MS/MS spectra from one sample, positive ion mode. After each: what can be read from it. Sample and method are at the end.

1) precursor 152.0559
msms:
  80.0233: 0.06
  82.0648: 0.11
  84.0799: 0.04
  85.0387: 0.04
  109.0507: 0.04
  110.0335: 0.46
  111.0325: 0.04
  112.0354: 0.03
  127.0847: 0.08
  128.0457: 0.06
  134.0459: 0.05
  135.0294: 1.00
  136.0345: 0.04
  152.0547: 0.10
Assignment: Ion formula C5H6N5O+; adduct and structure open. Class: Imidazopyrimidines. This scan alone may not settle the call. (p = 0.93). Observed at 0.9 min.
Peaks: 134.0459 = C5H4N5+ loss of H2O; 135.0294 = C5H3N4O+ loss of NH3

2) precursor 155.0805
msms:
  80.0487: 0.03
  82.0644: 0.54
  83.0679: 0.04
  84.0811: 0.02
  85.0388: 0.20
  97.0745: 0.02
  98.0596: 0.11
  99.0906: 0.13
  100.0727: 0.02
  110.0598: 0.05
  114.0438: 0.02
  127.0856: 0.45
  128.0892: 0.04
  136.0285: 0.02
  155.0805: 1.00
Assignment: Ion formula C7H11N2O2+; adduct and structure open. This scan alone may not settle the call. (p = 0.93). Observed at 0.9 min.
Peaks: 80.0487 = C5H6N+ loss of C2H5NO2; 82.0644 = C5H8N+ loss of C2H3NO2; 85.0388 = C3H5N2O+ loss of C4H6O; 98.0596 = C5H8NO+ loss of C2H3NO; 110.0598 = C6H8NO+ loss of CH3NO; 127.0856 = C6H11N2O+ loss of CO; 155.0805 = C7H11N2O2+ (precursor)
Structure candidates for C7H10N2O2 [M+H]+, most likely first: Cyclo-prolylglycine, O=C1NCC(=O)N2CCCC12 0.19; 3-propan-2-ylidenepiperazine-2,5-dione, CC(C)=C1NC(=O)CNC1=O 0.06; 3-prop-2-enylpiperazine-2,5-dione, C=CCC1NC(=O)CNC1=O 0.04; none of these 0.71

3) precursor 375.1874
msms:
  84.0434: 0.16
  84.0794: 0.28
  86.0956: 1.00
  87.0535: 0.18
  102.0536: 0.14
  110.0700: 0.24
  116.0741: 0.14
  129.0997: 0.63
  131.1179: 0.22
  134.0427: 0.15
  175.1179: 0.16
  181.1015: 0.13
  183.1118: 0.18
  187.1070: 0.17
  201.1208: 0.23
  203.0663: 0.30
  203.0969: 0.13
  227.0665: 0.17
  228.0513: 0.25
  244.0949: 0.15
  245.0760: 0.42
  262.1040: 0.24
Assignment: C15H27N4O7+; most likely C15H26N4O7 as [M+H]+. No structure assigned. (p = 0.72). Observed at 1.0 min.
Peaks: 86.0956 = C5H12N+; 131.1179 = C6H15N2O+; 175.1179 = C6H15N4O2+; 183.1118 = C9H15N2O2+; 187.1070 = C8H15N2O3+; 203.0663 = C7H11N2O5+; 227.0665 = C9H11N2O5+; 228.0513 = C9H10NO6+; 245.0760 = C9H13N2O6+; 262.1040 = C9H16N3O6+
Structure candidates for C15H26N4O7 [M+H]+, most likely first: Leu-Gln-Asp, CC(C)CC(N)C(=O)NC(CCC(N)=O)C(=O)NC(CC(=O)O)C(=O)O 0.06; Ile-Gln-Asp, CCC(C)C(N)C(=O)NC(CCC(N)=O)C(=O)NC(CC(=O)O)C(=O)O 0.04; Leu-Asn-Glu, CC(C)CC(N)C(=O)NC(CC(N)=O)C(=O)NC(CCC(=O)O)C(=O)O 0.04; Leu-Asp-Gln, CC(C)CC(N)C(=O)NC(CC(=O)O)C(=O)NC(CCC(N)=O)C(=O)O 0.04; none of these 0.82

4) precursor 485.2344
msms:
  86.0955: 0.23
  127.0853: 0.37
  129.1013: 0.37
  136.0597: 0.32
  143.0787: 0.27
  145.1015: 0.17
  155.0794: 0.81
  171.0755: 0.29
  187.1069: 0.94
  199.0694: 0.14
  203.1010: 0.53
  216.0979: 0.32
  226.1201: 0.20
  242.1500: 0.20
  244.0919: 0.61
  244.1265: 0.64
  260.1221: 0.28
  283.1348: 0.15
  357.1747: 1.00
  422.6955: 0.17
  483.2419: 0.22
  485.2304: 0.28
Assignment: Tentative composition C20H33N6O8+. This scan alone may not settle the call. (p = 0.63). Observed at 1.0 min.
Peaks: 86.0955 = C5H12N+; 129.1013 = C6H13N2O+; 136.0597 = C4H10NO4+; 145.1015 = C11H13+; 155.0794 = C5H9N5O+•; 171.0755 = C7H11N2O3+; 187.1069 = C8H15N2O3+; 216.0979 = C8H14N3O4+; 242.1500 = C11H20N3O3+; 244.0919 = C9H14N3O5+; 244.1265 = C5H18N5O6+; 260.1221 = C8H16N6O4+•; 283.1348 = C7H19N6O6+; 485.2304 = C20H33N6O8+ (precursor)

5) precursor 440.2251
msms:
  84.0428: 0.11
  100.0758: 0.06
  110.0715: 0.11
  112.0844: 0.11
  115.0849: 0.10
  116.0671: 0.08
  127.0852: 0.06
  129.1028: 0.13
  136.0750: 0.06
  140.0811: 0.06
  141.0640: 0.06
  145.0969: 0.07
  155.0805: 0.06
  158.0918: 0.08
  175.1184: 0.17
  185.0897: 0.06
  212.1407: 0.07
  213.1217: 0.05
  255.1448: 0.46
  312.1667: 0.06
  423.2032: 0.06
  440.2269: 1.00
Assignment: C18H30N7O6+; most likely C18H29N7O6 as [M+H]+. No structure assigned. Class: Polypeptides. (p = 0.87). Observed at 1.0 min.
Peaks: 100.0758 = C5H10NO+; 110.0715 = C5H8N3+; 129.1028 = C6H13N2O+; 136.0750 = C8H10NO+; 140.0811 = C6H10N3O+; 145.0969 = C6H13N2O2+; 155.0805 = C5H9N5O+•; 158.0918 = C6H12N3O2+; 175.1184 = C6H15N4O2+; 185.0897 = C6H11N5O2+•; 213.1217 = C8H15N5O2+•; 255.1448 = C11H19N4O3+; 312.1667 = C13H22N5O4+; 440.2269 = C18H30N7O6+ (precursor)
Structure candidates for C18H29N7O6 [M+H]+, most likely first: N=C(N)NCCCC(NC(=O)C1CCCN1C(=O)CNC(=O)C1CCC(=O)N1)C(=O)O (in silico) 0.16; none of these 0.84

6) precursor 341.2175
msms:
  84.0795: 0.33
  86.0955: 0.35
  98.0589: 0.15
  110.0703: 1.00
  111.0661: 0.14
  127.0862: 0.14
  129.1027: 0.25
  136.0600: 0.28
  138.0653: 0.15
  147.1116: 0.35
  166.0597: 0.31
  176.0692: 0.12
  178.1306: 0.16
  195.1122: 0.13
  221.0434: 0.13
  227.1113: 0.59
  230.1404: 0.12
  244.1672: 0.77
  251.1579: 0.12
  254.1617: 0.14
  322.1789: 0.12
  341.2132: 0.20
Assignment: C16H29N4O4+; most likely C16H28N4O4 as [M+H]+. No structure assigned. This scan alone may not settle the call. (p = 0.89). Observed at 1.0 min.
Peaks: 86.0955 = C5H12N+; 110.0703 = C5H8N3+; 111.0661 = C4H7N4+; 127.0862 = C6H11N2O+; 129.1027 = C6H13N2O+; 136.0600 = C4H10NO4+; 138.0653 = C6H8N3O+; 176.0692 = C8H8N4O+•; 195.1122 = C10H15N2O2+; 230.1404 = C14H18N2O+•; 254.1617 = C13H22N2O3+•
Structure candidates for C16H28N4O4 [M+H]+, most likely first: prolylprolyllysine, NCCCCC(NC(=O)C1CCCN1C(=O)C1CCCN1)C(=O)O 0.18; none of these 0.82

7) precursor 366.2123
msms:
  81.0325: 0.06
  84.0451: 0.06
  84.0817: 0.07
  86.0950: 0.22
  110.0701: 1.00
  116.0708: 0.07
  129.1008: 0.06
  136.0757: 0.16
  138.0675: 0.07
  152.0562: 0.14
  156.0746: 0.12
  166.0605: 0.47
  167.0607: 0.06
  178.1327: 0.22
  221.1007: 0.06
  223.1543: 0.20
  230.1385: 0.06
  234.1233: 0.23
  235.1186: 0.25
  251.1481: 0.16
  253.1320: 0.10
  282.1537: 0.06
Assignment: Ion formula C17H28N5O4+; adduct and structure open. Observed at 1.0 min.

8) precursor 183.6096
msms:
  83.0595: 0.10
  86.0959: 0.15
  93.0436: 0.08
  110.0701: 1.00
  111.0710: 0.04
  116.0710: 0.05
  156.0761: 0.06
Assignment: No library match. No formula scored well. Observed at 1.1 min.

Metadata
Source: Cutibacterium acnes
Instrument: maXis
Run details: extract: methanol; material: bacterial culture; strain: Propionibacterium acnes HL063PA2; time: 72 h anaerobic incubation; medium: reinforced clostridial medium with bile salts; method: polar C18 reverse phase, positive ESI, maXis Q-ToF
Study: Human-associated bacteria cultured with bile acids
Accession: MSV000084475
